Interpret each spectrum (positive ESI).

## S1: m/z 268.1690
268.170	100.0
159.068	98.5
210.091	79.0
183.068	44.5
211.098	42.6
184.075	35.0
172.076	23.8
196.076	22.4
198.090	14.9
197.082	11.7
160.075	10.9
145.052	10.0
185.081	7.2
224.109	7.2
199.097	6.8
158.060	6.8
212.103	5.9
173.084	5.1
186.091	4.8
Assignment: Formula candidates: C18H22NO+, score 0.91. Top candidate: [M+H]+ of C18H21NO. Under C18H22NO+: fragment formulas: 210.091 C14H12NO+, 196.076 C13H10NO+, 184.075 C12H10NO+, 172.076 C11H10NO+, 158.060 C10H8NO+. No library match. Elutes at 6.1 min.

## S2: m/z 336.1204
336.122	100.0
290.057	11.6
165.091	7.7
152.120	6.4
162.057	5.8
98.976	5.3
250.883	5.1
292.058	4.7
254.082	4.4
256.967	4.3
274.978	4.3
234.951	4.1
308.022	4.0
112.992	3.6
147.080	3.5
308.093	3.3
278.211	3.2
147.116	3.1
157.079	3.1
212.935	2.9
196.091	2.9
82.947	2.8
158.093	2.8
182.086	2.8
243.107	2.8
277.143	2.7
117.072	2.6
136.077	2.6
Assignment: Best ion formula, uncertain: C18H19NNaO4+. This scan alone may not settle the call. Elutes at 5.5 min.

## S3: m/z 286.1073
268.096	100.0 = C16H14NO3+ (H2O lost)
212.108	15.6 = C14H14NO+ (C2H2O3 lost)
270.186	13.8
184.112	11.9 = C13H14N+
269.100	11.7
175.014	8.3
213.114	4.5
Assignment: Likely formula C16H15NO4 ([M+H]+, ion C16H16NO4+). This scan alone may not settle the call. Estimated probability 0.84. Elutes at 5.1 min.
Possible structures for C16H15NO4 [M+H]+ (probability): Coumarin 343, O=C(O)c1cc2cc3c4c(c2oc1=O)CCCN4CCC3, p=0.37 | not listed, p=0.63

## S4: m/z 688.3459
385.274	100.0 = C25H37O3+
604.304	58.5 = C32H47NO8P+ (CH8O4 lost)
188.091	58.3
206.104	38.2 = C8H16NO5+
386.278	29.5
152.073	28.5
586.292	27.8 = C32H45NO7P+
220.037	26.2 = C7H11NO5P+
184.077	21.1 = C12H10NO+
122.060	20.9 = C7H8NO+
140.070	15.2
605.305	14.3
635.310	13.8 = C29H50NO12P+•
686.335	12.0
294.074	11.0 = C10H17NO7P+
170.081	9.9 = C8H12NO3+
119.085	9.7 = C9H11+
95.086	8.7 = C7H11+
387.283	8.7
189.094	8.4
606.307	8.1
92.061	8.0
105.071	7.8
338.325	7.7
652.330	7.4
688.353	6.7 = C33H55NO12P+ (precursor)
337.273	6.6 = C21H37O3+
106.065	6.4 = C7H8N+
Assignment: Tentatively CCC=CCC=CCC=CCC=CCC=CCC=CCCC(=O)OC(CO)COP(=O)(O)OCCNCC1(O)OCC(O)C(O)C1O or a related isomer (C33H54NO12P, [M+H]+). Estimated probability 0.51. Elutes at 6.2 min.
Possible structures for C33H54NO12P [M+H]+ (probability): CCC=CCC=CCC=CCC=CCC=CCC=CCCC(=O)OC(CO)COP(=O)(O)OCCNCC1(O)OCC(O)C(O)C1O, p=0.37 | CCC=CCC=CCC=CCC=CCC=CCC=CCCC(=O)OCC(O)COP(=O)(O)OCCNCC1(O)OCC(O)C(O)C1O, p=0.33 | not listed, p=0.30

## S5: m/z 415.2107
119.086	100.0 = C9H11+
184.073	25.5 = C9H12O4+•
120.090	13.2
135.080	12.0 = C9H11O+
125.000	6.5
107.085	5.7 = C8H11+
110.071	5.1
Assignment: Likely formula C24H30O6 ([M+H]+, ion C24H31O6+). Estimated probability 0.74. Elutes at 5.8 min.
Possible structures for C24H30O6 [M+H]+ (probability): Austinoneol, C=C1C2(C)CC3=C(C)C4(C=CC(=O)OC4(C)C)CCC3(C)C1(C(=O)OC)C(=O)C2O, p=0.15 | CCc1ccc(C2OC3COC(c4ccc(CC)cc4)OC3C(C(O)CO)O2)cc1, p=0.04 | Dimethyldibenzylidene sorbitol, Cc1ccc(C2OC3COC(c4ccc(C)c(C)c4)OC3C(C(O)CO)O2)cc1C, p=0.03 | not listed, p=0.78

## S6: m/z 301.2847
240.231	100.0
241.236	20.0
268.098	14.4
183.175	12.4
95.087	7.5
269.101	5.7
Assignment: Ion formula C17H37N2O2+; adduct and structure open. This scan alone may not settle the call. Elutes at 5.2 min.

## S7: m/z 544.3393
184.073	100.0 = C5H15NO4P+
104.108	32.7 = C5H14NO+
544.341	19.6 = C28H51NO7P+ (precursor)
483.248	12.1
484.253	5.5
185.076	5.2
86.097	4.9 = C5H12N+
125.000	4.4 = C2H6O4P+
Assignment: Probably LPC 20:4, C28H50NO7P, as [M+H]+. Estimated probability 0.88. Elutes at 6.4 min.

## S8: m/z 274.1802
274.181	100.0 = C17H24NO2+ (precursor)
159.068	60.0 = C10H9NO+•
162.056	15.9
186.092	15.8 = C12H12NO+ (C5H12O lost)
172.074	14.7
175.063	8.9 = C10H9NO2+•
160.071	8.7
256.173	7.0
185.090	6.9
144.054	6.1
72.085	5.8
198.074	5.4
132.984	4.9
154.941	4.3
226.119	4.1
187.062	3.8
115.958	3.7
136.934	3.5
152.072	3.4
126.968	3.3
138.918	3.3
138.054	3.3 = C7H8NO2+
158.061	3.3 = C10H8NO+
107.066	3.2
244.028	3.2
Assignment: Likely formula C17H23NO2 ([M+H]+, ion C17H24NO2+). This scan alone may not settle the call. Estimated probability 0.90. Elutes at 5.8 min.
Possible structures for C17H23NO2 [M+H]+ (probability): 2-n-octyl-4-hydroxyquinoline N-oxide, CCCCCCCCc1cc(O)c2ccccc2[n+]1[O-], p=0.39 | 2-(8-hydroxyoctyl)-1H-quinolin-4-one, O=c1cc(CCCCCCCCO)[nH]c2ccccc12, p=0.04 | 2-heptyl-1-methoxy-4(1H)-quinolinone, CCCCCCCc1cc(=O)c2ccccc2n1OC, p=0.03 | not listed, p=0.54

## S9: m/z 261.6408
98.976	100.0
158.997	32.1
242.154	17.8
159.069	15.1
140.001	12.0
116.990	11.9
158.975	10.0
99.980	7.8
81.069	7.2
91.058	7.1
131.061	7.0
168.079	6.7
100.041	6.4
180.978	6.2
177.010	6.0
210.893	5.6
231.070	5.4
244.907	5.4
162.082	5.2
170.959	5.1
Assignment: Likely inorganic or metal-containing ion. This scan alone may not settle the call. Estimated probability 0.78. Elutes at 4.7 min.

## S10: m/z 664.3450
361.275	100.0 = C23H37O3+
580.305	44.6 = C30H47NO8P+ (CH8O4 lost)
188.093	44.5
581.308	22.6 = C27H50O11P+ (C4H5NO lost)
562.292	19.2 = C30H45NO7P+
140.070	18.6 = C7H10NO2+
362.275	15.7
220.038	15.3 = C7H11NO5P+
134.060	14.5 = C8H8NO+
184.073	14.3 = C5H15NO4P+
122.060	13.9 = C7H8NO+
610.322	13.2
294.072	12.9
337.105	10.9 = C13H22O8P+
152.070	10.5 = C8H10NO2+
646.340	10.2 = C31H53NO11P+ (H2O lost)
563.293	9.5
189.094	9.3
276.067	9.3 = C17H10NO3+
147.118	8.8 = C11H15+
207.103	7.2 = C12H15O3+
628.332	6.7
86.058	6.5
457.232	6.5
68.053	6.4
170.083	5.8
203.179	5.8 = C15H23+
129.054	5.5 = C6H9O3+
Assignment: Likely formula C31H54NO12P ([M+H]+, ion C31H55NO12P+). Estimated probability 0.79. Elutes at 6.2 min.
Possible structures for C31H54NO12P [M+H]+ (probability): CCCCCC=CCC=CCC=CCC=CCCCC(=O)OC(CO)COP(=O)(O)OCCNCC1(O)OCC(O)C(O)C1O (in silico), p=0.13 | CCCCCC=CCC=CCC=CCC=CCCCC(=O)OCC(O)COP(=O)(O)OCCNCC1(O)OCC(O)C(O)C1O (in silico), p=0.06 | not listed, p=0.81

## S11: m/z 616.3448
313.273	100.0 = C19H37O3+
314.279	15.5
220.036	14.1 = C7H11NO5P+
188.092	5.7 = C8H14NO4+
Assignment: Likely formula C27H54NO12P ([M+H]+, ion C27H55NO12P+). Class: Glycerophospholipids. Estimated probability 0.87. Elutes at 6.2 min.
Possible structures for C27H54NO12P [M+H]+ (probability): CCCCCCCCCCCCCCCC(=O)OCC(O)COP(=O)(O)OCCNCC1(O)OCC(O)C(O)C1O, p=0.23 | CCCCCCCCCCCCCCCC(=O)OC(CO)COP(=O)(O)OCCNCC1(O)OCC(O)C(O)C1O, p=0.10 | not listed, p=0.67

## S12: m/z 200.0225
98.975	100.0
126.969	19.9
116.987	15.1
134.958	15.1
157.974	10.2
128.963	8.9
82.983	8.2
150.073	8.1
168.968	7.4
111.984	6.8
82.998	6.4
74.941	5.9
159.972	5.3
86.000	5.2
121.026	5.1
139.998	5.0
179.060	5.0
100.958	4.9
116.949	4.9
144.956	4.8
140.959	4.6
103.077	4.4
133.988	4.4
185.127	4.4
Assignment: Likely inorganic or metal-containing ion. Estimated probability 0.80. Elutes at 5.8 min.

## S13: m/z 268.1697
159.067	100.0 = C10H9NO+•
268.171	60.5 = C18H22NO+ (precursor)
199.097	26.9
198.092	21.0 = C13H12NO+ (C5H10 lost)
184.077	12.5
172.075	10.7 = C11H10NO+ (C7H12 lost)
160.071	7.7
136.062	7.5
211.103	7.0
186.091	5.9 = C12H12NO+ (C6H10 lost)
173.079	5.7
266.155	4.6
210.078	4.4
Assignment: Likely formula C18H21NO ([M+H]+, ion C18H22NO+). Class: Quinolines and derivatives. This scan alone may not settle the call. Estimated probability 0.80. Elutes at 5.3 min.
Possible structures for C18H21NO [M+H]+ (probability): CCCCCC=CC=Cc1cc(=O)c2ccccc2[nH]1 (in silico), p=0.10 | CCCCC=C1CC1c1[nH]c2ccccc2c(=O)c1C, p=0.04 | not listed, p=0.86

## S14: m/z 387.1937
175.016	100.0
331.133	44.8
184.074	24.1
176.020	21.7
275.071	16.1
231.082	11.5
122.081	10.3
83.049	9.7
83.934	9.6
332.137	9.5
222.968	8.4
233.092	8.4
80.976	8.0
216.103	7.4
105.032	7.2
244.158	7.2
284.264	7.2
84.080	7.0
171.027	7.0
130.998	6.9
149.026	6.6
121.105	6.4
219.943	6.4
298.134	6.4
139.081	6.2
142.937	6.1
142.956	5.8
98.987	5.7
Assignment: Best ion formula, uncertain: C21H27N2O5+. This scan alone may not settle the call. Elutes at 5.8 min.

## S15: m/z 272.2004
272.201	100.0 = C18H26NO+ (precursor)
159.068	26.1 = C10H9NO+•
172.075	11.6 = C11H10NO+
160.073	3.7
173.080	2.8
185.080	2.0
186.089	2.0
184.075	1.3
Assignment: [M+H]+ of C18H25NO; best candidate, uncertain: 2-Nonylquinolin-4(1h)-One, CCCCCCCCCc1cc(=O)c2ccccc2[nH]1. Class: Quinolines and derivatives. Estimated probability 0.65. Elutes at 6.3 min.
Possible structures for C18H25NO [M+H]+ (probability): 2-Nonylquinolin-4(1h)-One, CCCCCCCCCc1cc(=O)c2ccccc2[nH]1, p=0.65 | 3-methyl-2-octyl-1H-quinolin-4-one, CCCCCCCCc1[nH]c2ccccc2c(=O)c1C, p=0.04 | not listed, p=0.31

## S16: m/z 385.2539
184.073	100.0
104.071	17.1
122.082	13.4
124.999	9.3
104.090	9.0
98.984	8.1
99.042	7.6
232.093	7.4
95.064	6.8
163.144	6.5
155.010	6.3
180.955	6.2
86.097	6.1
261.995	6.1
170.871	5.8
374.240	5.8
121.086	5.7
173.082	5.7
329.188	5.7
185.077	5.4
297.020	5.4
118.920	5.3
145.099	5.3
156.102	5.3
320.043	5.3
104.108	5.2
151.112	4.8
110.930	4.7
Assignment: Small ions: 163.144 C7H19N2O2+, 122.082 C4H12NO3+, 121.086 C5H13O3+, 104.108 C5H14NO+, 104.071 C4H10NO2+, 86.097 C5H12N+. No formula scored well. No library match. Elutes at 6.1 min.

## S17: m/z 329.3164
268.263	100.0 = C17H34NO+ (C2H7NO lost)
269.267	23.6
98.984	11.3
Assignment: Tentatively N,N-dimethyl-3-(tetradecanoylamino)propan-1-amine oxide, CCCCCCCCCCCCCC(=O)NCCC[N+](C)(C)[O-] or a related isomer (C19H40N2O2, [M+H]+). This scan alone may not settle the call. Estimated probability 0.65. Elutes at 5.5 min.
Possible structures for C19H40N2O2 [M+H]+ (probability): N,N-dimethyl-3-(tetradecanoylamino)propan-1-amine oxide, CCCCCCCCCCCCCC(=O)NCCC[N+](C)(C)[O-], p=0.65 | not listed, p=0.35

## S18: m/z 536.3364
184.073	100.0 = C5H15NO4P+
518.327	34.4 = C26H49NO7P+ (H2O lost)
104.107	27.1 = C5H14NO+
185.076	9.0
520.240	7.8
60.089	5.6
147.114	4.6
292.927	4.3
336.720	4.3
188.071	4.1 = C11H10NO2+
374.142	4.0
Assignment: Likely formula C26H50NO8P ([M+H]+, ion C26H51NO8P+). Estimated probability 0.91. Elutes at 5.3 min.

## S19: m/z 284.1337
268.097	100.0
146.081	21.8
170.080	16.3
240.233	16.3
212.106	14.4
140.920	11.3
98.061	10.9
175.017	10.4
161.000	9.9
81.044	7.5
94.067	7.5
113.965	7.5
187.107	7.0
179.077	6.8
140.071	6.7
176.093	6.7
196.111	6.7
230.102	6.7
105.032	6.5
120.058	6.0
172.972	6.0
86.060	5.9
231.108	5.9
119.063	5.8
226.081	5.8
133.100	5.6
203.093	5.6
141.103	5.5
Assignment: Small ions: 146.081 C6H12NO3+, 98.061 C5H8NO+, 86.060 C4H8NO+, 81.044 C4H5N2+. No formula scored well. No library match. Elutes at 5.0 min.

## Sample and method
MS platform: impact
Preparation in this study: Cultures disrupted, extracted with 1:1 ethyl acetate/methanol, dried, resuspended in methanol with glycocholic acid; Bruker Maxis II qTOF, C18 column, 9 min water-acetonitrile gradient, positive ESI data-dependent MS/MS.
Run details: time: 72 h; run type: medium control; medium: Romling artificial sputum medium; setting: static 24-well plate, 37 C
Title: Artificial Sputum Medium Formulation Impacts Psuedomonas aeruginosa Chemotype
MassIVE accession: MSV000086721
